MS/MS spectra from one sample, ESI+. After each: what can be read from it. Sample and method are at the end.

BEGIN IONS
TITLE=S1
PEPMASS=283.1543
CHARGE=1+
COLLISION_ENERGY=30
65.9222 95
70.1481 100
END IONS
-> Ion formula probably C15H23O5+. A better scan would help confirm this. Some main peaks are unassigned, so the spectrum may be mixed. The spectrum may be mixed. It comes off at 810 s.

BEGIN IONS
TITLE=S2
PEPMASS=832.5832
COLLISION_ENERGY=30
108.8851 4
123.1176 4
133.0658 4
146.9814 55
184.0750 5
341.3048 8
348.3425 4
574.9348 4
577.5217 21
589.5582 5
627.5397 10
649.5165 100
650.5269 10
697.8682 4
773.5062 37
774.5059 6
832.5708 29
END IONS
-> Fragments: 773.5062 C43H75NaO8P+, 341.3048 C21H41O3+, 184.0750 C12H10NO+, 146.9814 C2H5NaO4P+. Ion formula C46H84NNaO8P+; adduct and structure open. Class: Glycerophospholipids. It comes off at 810 s.

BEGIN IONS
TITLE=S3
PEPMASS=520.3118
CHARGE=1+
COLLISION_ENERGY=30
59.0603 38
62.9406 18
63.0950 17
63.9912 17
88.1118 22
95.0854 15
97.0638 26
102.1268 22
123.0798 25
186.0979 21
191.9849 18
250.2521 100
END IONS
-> By mass alone: 123.0798 C8H11O+, 95.0854 C7H11+, 88.1118 C5H14N+, 59.0603 C2H7N2+. The spectrum may be mixed. It comes off at 810 s.

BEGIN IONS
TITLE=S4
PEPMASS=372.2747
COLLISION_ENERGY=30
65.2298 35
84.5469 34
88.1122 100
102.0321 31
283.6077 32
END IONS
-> Ion formula probably C20H38NO5+. A better scan would help confirm this. The spectrum may be mixed. It comes off at 810 s.

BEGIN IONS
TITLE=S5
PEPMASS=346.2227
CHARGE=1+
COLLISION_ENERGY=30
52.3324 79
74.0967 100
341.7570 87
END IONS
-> Ion formula probably C17H32NO6+. A better scan would help confirm this. Some main peaks are unassigned, so the spectrum may be mixed. It comes off at 810 s.

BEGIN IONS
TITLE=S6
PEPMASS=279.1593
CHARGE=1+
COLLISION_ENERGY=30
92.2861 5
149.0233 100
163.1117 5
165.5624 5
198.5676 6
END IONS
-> C16H23O4+; most likely C16H22O4 as [M+H]+. No structure assigned. Class: Benzene and substituted derivatives. A better scan would help confirm this. It comes off at 810 s.
Candidates for C16H22O4 [M+H]+, with the chance of each: Dibutyl phthalate, CCCCOC(=O)c1ccccc1C(=O)OCCCC: 0.23; Diisobutyl phthalate, CC(C)COC(=O)c1ccccc1C(=O)OCC(C)C: 0.04; Octyl hydrogen phthalate, CCCCCCCCOC(=O)c1ccccc1C(=O)O: 0.04; other: 0.69

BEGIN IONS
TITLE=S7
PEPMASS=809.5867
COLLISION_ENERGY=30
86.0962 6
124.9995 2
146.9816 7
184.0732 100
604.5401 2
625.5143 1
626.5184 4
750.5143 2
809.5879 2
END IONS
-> Ion formula probably C44H84NNaO8P+. Class: Glycerophospholipids. The selected precursor is its M+1 isotope peak. It comes off at 811 s.

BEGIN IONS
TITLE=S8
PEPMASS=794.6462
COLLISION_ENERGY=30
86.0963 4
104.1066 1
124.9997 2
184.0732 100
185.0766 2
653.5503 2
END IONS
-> Probably PC 35:0, C43H86NO8P, as [M+NH4]+. The selected precursor is its M+1 isotope peak. The spectrum may be mixed. It comes off at 811 s.

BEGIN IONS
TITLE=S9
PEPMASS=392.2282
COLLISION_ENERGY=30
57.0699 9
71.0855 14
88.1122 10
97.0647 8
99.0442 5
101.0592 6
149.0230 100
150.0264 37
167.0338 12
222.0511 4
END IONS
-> Ion formula probably C18H34NO8+. This ion alone may not settle the call. The spectrum may be mixed. It comes off at 811 s.

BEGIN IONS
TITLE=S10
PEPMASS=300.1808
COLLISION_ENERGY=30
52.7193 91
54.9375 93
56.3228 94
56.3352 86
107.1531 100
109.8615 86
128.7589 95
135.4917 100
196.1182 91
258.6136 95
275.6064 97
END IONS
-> Ion formula probably C15H26NO5+. A better scan would help confirm this. Some main peaks are unassigned, so the spectrum may be mixed. It comes off at 811 s.

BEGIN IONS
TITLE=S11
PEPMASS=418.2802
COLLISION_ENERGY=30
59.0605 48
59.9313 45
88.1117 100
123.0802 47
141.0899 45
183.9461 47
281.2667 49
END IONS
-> Ion formula probably C21H40NO7+. A better scan would help confirm this. The spectrum may be mixed. It comes off at 811 s.

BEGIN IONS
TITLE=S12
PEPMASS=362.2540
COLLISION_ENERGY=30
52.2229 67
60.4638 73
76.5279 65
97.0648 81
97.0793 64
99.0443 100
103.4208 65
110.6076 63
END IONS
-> Ion formula probably C18H36NO6+. A better scan would help confirm this. Some main peaks are unassigned, so the spectrum may be mixed. The spectrum may be mixed. It comes off at 811 s.

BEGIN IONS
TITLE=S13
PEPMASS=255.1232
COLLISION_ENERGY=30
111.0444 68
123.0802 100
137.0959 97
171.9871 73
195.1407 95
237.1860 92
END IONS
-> Mass differences fit C5H8O4 to 123.0802. Ion formula probably C13H19O5+. A better scan would help confirm this. The spectrum may be mixed. It comes off at 811 s.

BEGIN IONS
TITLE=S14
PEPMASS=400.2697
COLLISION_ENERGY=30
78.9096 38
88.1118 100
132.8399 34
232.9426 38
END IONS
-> Ion formula probably C21H38NO6+. A better scan would help confirm this. Some main peaks are unassigned, so the spectrum may be mixed. The spectrum may be mixed. It comes off at 811 s.

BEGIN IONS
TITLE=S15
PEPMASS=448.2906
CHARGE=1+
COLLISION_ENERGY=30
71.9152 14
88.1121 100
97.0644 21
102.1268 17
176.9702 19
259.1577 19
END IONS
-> By mass alone: 97.0644 C6H9O+, 88.1121 C5H14N+. Formula candidates: C22H42NO8+ 0.45. It comes off at 812 s.

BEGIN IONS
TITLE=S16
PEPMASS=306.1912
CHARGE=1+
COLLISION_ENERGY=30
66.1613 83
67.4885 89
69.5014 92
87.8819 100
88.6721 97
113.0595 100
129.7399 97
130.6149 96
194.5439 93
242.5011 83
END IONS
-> Ion formula probably C14H28NO6+. A better scan would help confirm this. Some main peaks are unassigned, so the spectrum may be mixed. It comes off at 812 s.

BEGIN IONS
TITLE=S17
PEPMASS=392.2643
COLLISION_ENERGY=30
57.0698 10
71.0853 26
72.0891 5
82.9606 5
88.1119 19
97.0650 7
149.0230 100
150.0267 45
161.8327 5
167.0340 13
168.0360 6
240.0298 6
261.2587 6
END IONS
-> Ion formula probably C19H38NO7+. This ion alone may not settle the call. The spectrum may be mixed. It comes off at 812 s.

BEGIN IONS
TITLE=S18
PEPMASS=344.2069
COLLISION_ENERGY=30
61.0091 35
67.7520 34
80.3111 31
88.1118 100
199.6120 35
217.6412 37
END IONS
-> Ion formula probably C17H30NO6+. This ion alone may not settle the call. Some main peaks are unassigned, so the spectrum may be mixed. The spectrum may be mixed. It comes off at 812 s.

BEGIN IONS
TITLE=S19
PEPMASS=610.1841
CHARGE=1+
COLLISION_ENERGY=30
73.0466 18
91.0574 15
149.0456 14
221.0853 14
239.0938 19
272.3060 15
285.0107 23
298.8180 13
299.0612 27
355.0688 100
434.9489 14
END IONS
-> Reads as siloxane background ion. A better scan would help confirm this. It comes off at 812 s.

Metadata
Species: Caenorhabditis elegans
Mass spectrometer: Thermo Orbitrap ID-X Tribrid
Genotype: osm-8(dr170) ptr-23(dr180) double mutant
Medium: NGM plates with OP50, 51 mM NaCl
Material: whole worms (day 1 adults)
Method: positive mode lipidomics, C18
Time: day 1 adult
Sample metadata: sample source: C.Elegans tissue
Dataset: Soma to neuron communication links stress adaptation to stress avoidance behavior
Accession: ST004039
